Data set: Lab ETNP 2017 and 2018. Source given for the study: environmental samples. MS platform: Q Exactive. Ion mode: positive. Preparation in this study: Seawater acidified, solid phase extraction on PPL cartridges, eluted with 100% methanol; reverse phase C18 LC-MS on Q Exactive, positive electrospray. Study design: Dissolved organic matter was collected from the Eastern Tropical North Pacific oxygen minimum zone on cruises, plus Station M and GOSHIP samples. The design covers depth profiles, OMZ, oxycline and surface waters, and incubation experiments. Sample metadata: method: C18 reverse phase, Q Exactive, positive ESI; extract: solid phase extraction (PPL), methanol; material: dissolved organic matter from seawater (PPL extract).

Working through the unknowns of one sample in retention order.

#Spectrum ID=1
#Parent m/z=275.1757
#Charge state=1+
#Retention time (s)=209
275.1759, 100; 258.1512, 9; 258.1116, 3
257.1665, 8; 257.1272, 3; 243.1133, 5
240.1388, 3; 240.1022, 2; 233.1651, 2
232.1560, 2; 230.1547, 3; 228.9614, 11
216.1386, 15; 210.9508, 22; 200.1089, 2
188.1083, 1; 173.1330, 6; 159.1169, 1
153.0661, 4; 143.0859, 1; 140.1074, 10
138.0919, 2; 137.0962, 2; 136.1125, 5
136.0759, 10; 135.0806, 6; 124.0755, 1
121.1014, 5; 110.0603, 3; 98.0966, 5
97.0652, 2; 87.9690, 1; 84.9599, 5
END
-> Ion formula probably C16H23N2O2+. This ion alone may not settle the call. (p = 0.55).
Annotated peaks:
m/z 275.1759 C16H23N2O2+ (precursor)
m/z 240.1388 C16H18NO+ (H2O + NH3 lost)
m/z 233.1651 C14H21N2O+ (C2H2O lost)
m/z 230.1547 C15H20NO+ (CH3NO lost)
m/z 216.1386 C14H18NO+ (C2H5NO lost)
m/z 173.1330 C13H17+
m/z 159.1169 C12H15+
m/z 153.0661 C7H9N2O2+
m/z 143.0859 C11H11+
m/z 140.1074 C8H14NO+
m/z 138.0919 C8H12NO+
m/z 137.0962 C9H13O+
m/z 136.1125 C9H14N+
m/z 136.0759 C8H10NO+
m/z 135.0806 C9H11O+
m/z 124.0755 C7H10NO+
m/z 121.1014 C9H13+
m/z 110.0603 C6H8NO+
m/z 98.0966 C6H12N+
m/z 97.0652 C6H9O+

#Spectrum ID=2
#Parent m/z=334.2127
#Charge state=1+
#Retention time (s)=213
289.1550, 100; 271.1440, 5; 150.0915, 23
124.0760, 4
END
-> Ion formula probably C18H28N3O3+. (p = 0.80).
Annotated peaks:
m/z 289.1550 C16H21N2O3+ (C2H7N lost)
m/z 271.1440 C16H19N2O2+ (C2H9NO lost)
m/z 150.0915 C9H12NO+

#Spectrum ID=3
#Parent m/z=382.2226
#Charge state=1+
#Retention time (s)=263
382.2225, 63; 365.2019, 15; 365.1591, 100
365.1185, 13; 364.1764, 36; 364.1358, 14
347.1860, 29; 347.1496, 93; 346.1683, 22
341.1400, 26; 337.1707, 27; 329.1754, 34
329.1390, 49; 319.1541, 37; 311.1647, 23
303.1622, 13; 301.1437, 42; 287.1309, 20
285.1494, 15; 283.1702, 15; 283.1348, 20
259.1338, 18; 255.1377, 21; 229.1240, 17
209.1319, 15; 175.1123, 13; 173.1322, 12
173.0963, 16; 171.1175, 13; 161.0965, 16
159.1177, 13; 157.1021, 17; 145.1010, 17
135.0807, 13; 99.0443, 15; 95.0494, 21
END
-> Ion formula probably C20H32NO6+. This ion alone may not settle the call.

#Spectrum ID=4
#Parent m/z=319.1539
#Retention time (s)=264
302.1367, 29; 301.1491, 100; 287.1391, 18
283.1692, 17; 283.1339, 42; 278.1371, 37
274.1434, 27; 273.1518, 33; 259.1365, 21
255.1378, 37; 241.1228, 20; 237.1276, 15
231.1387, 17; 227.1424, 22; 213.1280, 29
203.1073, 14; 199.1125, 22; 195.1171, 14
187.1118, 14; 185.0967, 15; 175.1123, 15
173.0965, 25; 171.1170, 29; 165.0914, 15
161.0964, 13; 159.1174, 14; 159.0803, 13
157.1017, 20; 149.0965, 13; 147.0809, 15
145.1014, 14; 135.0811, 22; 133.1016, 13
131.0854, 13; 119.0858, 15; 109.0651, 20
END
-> Neutral losses: 2 H2O to 283.1339, CH2O2 + H2O to 255.1378, C6H10O4 to 173.0965, C6H10O5 to 157.1017. Low-mass fragments fit 171.1170 C13H15+, 165.0914 C10H13O2+, 159.1174 C12H15+, 157.1017 C12H13+, 149.0965 C10H13O+, 145.1014 C11H13+, 135.0811 C9H11O+, 133.1016 C10H13+, 131.0854 C10H11+, 119.0858 C9H11+, 109.0651 C7H9O+.

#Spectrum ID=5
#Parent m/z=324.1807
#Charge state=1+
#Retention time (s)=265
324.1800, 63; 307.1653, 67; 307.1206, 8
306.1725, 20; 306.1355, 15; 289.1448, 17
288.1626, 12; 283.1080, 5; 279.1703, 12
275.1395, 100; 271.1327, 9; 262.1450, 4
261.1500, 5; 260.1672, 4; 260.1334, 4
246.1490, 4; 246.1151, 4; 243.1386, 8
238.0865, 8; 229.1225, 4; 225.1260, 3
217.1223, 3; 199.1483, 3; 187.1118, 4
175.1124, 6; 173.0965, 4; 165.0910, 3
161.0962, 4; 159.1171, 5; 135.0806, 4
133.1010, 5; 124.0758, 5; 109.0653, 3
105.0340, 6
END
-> Ion formula probably C17H26NO5+. Some main peaks are unassigned, so the spectrum may be mixed.

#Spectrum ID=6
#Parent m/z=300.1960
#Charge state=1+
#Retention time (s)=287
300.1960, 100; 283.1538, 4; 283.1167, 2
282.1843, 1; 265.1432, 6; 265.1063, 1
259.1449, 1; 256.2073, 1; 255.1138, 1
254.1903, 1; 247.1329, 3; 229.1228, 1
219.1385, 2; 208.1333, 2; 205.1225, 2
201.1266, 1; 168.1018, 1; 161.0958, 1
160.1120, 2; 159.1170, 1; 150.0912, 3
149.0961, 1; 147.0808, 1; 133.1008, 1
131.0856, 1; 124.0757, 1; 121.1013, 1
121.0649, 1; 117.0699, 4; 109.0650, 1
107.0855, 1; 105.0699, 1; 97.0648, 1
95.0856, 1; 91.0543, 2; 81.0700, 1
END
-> Ion formula probably C19H26NO2+. (p = 0.83).
Annotated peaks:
m/z 300.1960 C19H26NO2+ (precursor)
m/z 256.2073 C18H26N+ (CO2 lost)
m/z 254.1903 C18H24N+ (CH2O2 lost)
m/z 229.1228 C15H17O2+ (C4H9N lost)
m/z 219.1385 C14H19O2+ (C5H7N lost)
m/z 208.1333 C12H18NO2+ (C7H8 lost)
m/z 205.1225 C13H17O2+ (C6H9N lost)
m/z 201.1266 C14H17O+ (C5H9NO lost)
m/z 168.1018 C9H14NO2+
m/z 161.0958 C11H13O+
m/z 160.1120 C11H14N+
m/z 159.1170 C12H15+
m/z 150.0912 C9H12NO+
m/z 149.0961 C10H13O+
m/z 147.0808 C10H11O+
m/z 133.1008 C10H13+
m/z 131.0856 C10H11+
m/z 124.0757 C7H10NO+
m/z 121.1013 C9H13+
m/z 121.0649 C8H9O+
m/z 117.0699 C9H9+
m/z 109.0650 C7H9O+
m/z 107.0855 C8H11+
m/z 105.0699 C8H9+
m/z 97.0648 C6H9O+
m/z 95.0856 C7H11+
m/z 91.0543 C7H7+
m/z 81.0700 C6H9+

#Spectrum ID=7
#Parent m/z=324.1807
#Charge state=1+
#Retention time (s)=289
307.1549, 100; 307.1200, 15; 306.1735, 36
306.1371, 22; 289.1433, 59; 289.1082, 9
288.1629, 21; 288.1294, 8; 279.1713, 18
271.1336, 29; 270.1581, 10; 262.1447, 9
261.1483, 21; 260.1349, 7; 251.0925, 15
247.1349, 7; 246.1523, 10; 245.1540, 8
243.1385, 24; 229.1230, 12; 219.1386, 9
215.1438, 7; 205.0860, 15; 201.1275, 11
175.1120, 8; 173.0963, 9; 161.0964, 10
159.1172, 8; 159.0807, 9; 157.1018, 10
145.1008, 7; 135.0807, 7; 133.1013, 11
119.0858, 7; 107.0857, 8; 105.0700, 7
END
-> Neutral losses: NH3 to 307.1549, H2O + NH3 to 289.1433. Low-mass fragments fit 159.1172 C12H15+, 157.1018 C12H13+, 145.1008 C11H13+, 135.0807 C9H11O+, 133.1013 C10H13+, 119.0858 C9H11+, 107.0857 C8H11+, 105.0700 C8H9+.

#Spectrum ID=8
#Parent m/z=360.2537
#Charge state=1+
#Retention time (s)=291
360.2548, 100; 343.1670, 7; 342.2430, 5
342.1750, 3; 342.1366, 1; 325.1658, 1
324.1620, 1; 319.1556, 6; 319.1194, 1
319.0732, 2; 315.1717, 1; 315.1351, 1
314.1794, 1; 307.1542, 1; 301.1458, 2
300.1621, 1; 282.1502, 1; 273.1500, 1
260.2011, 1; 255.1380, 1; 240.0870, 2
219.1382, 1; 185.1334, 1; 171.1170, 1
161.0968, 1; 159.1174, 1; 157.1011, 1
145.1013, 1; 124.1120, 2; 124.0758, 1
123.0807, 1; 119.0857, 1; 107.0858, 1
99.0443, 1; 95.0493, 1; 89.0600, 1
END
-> Ion formula probably C22H34NO3+.

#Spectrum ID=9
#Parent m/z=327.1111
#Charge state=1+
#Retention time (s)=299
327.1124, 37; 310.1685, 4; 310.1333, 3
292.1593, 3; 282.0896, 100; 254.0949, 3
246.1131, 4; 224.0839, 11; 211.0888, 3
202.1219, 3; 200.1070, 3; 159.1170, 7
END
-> Neutral losses: CH3NO to 282.0896. Low-mass fragments fit 159.1170 C12H15+.

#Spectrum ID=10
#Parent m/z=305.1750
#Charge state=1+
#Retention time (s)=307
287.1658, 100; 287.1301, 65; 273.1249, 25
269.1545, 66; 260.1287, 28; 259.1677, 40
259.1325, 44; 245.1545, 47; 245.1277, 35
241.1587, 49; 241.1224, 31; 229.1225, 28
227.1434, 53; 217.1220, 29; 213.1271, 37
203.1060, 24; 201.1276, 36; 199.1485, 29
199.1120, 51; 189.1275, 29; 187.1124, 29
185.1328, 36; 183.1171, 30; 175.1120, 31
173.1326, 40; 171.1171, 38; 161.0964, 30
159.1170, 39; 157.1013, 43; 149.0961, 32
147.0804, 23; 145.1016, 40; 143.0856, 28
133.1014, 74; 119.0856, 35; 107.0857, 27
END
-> Neutral losses: H2O to 287.1658, 2 H2O to 269.1545, C2H4O2 to 245.1545, CH2O2 + H2O to 241.1587. Low-mass fragments fit 173.1326 C13H17+, 171.1171 C13H15+, 159.1170 C12H15+, 157.1013 C12H13+, 149.0961 C10H13O+, 145.1016 C11H13+, 143.0856 C11H11+, 133.1014 C10H13+, 119.0856 C9H11+, 107.0857 C8H11+.

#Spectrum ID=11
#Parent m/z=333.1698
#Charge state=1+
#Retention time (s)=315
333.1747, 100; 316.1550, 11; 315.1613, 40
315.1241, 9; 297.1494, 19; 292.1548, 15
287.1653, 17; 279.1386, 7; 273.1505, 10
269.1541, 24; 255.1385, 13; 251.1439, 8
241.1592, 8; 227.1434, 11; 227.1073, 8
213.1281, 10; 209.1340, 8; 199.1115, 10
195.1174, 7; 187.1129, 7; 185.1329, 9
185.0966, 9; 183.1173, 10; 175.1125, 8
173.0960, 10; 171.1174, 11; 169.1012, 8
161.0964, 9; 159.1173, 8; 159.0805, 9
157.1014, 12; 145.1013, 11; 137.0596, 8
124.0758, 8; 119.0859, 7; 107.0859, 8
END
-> Neutral losses: 2 H2O to 297.1494, CH2O2 to 287.1653, CH2O2 + H2O to 269.1541, C6H10O5 to 171.1174. Low-mass fragments fit 171.1174 C13H15+, 169.1012 C13H13+, 159.1173 C12H15+, 157.1014 C12H13+, 145.1013 C11H13+, 124.0758 C7H10NO+, 119.0859 C9H11+, 107.0859 C8H11+.

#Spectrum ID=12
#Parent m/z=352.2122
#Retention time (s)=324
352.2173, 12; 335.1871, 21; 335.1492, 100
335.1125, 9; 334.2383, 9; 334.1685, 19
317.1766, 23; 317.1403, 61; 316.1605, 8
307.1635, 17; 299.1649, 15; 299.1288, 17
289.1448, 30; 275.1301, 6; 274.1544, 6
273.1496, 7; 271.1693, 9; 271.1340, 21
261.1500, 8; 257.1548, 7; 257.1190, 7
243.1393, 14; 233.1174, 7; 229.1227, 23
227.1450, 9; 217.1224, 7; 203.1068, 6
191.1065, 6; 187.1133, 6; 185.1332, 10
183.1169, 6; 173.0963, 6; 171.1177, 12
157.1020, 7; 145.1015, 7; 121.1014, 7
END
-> Composition C19H30NO5+; not identified further. This ion alone may not settle the call.

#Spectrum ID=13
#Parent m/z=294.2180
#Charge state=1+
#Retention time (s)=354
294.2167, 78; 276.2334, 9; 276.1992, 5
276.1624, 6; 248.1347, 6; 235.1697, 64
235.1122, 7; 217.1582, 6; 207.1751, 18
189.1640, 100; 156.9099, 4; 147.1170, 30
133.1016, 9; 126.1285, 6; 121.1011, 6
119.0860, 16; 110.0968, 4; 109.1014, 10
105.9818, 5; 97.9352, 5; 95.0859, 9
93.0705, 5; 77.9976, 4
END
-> Low-mass fragments fit 147.1170 C11H15+, 133.1016 C10H13+, 126.1285 C8H16N+, 121.1011 C9H13+, 119.0860 C9H11+, 109.1014 C8H13+, 95.0859 C7H11+, 93.0705 C7H9+. Ranked ion formulas (unconfirmed): C16H28N3O2+ (score 0.48, explains 76%).

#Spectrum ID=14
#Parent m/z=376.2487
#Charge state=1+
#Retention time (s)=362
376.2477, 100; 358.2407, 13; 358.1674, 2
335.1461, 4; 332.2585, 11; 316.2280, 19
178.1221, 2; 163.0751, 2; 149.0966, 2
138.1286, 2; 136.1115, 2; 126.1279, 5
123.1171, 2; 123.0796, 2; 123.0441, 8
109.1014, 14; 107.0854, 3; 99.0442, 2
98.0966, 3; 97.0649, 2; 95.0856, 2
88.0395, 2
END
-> Tentatively Neotuberostemonine, CCC1C2CCCCN3C(C4CC(C)C(=O)O4)CC(C4C(C)C(=O)OC14)C23 (C22H33NO4, [M+H]+). Class: Stemona alkaloids. (p = 0.50).
Annotated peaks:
m/z 376.2477 C22H34NO4+ (precursor)
m/z 332.2585 C21H34NO2+ (CO2 lost)
m/z 316.2280 C20H30NO2+ (C2H4O2 lost)
m/z 178.1221 C11H16NO+
m/z 163.0751 C10H11O2+
m/z 149.0966 C10H13O+
m/z 138.1286 C9H16N+
m/z 136.1115 C9H14N+
m/z 126.1279 C8H16N+
m/z 123.1171 C9H15+
m/z 123.0796 C8H11O+
m/z 123.0441 C7H7O2+
m/z 109.1014 C8H13+
m/z 107.0854 C8H11+
m/z 99.0442 C5H7O2+
m/z 98.0966 C6H12N+
m/z 97.0649 C6H9O+
m/z 95.0856 C7H11+
m/z 88.0395 C3H6NO2+
Chance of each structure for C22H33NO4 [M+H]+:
50% Neotuberostemonine, CCC1C2CCCCN3C(C4CC(C)C(=O)O4)CC(C4C(C)C(=O)OC14)C23
50% not listed

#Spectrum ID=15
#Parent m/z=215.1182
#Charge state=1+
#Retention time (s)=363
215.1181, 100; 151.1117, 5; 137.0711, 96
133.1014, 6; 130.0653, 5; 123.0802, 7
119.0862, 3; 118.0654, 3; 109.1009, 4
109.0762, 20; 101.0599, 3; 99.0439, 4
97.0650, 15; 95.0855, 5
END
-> [M+H]+ of C13H14N2O; a weak lead is Butrepyrazinone, Cc1nc(Cc2ccccc2)c(=O)[nH]c1C or something close to it. (p = 0.51).
Annotated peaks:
m/z 215.1181 C13H15N2O+ (precursor)
m/z 137.0711 C7H9N2O+ (C6H6 lost)
m/z 133.1014 C10H13+ (C3H2N2O lost)
m/z 130.0653 C9H8N+ (C4H7NO lost)
m/z 123.0802 C8H11O+ (C5H4N2 lost)
m/z 109.0762 C6H9N2+
m/z 97.0650 C6H9O+
m/z 95.0855 C7H11+
Chance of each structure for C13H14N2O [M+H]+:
39% Butrepyrazinone, Cc1nc(Cc2ccccc2)c(=O)[nH]c1C
4% 5-benzyl-4,6-dimethyl-1H-pyrimidin-2-one, Cc1nc(=O)[nH]c(C)c1Cc1ccccc1
57% not listed

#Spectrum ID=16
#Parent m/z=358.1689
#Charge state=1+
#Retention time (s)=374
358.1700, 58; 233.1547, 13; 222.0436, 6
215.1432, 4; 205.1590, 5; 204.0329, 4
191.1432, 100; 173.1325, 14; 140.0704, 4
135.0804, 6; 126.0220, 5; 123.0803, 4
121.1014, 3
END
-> Ion formula probably C17H28NO5S+. (p = 0.64).
Annotated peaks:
m/z 358.1700 C17H28NO5S+ (precursor)
m/z 233.1547 C15H21O2+
m/z 222.0436 C7H12NO5S+
m/z 215.1432 C15H19O+
m/z 205.1590 C14H21O+
m/z 191.1432 C13H19O+
m/z 173.1325 C13H17+
m/z 135.0804 C9H11O+
m/z 126.0220 C2H8NO3S+
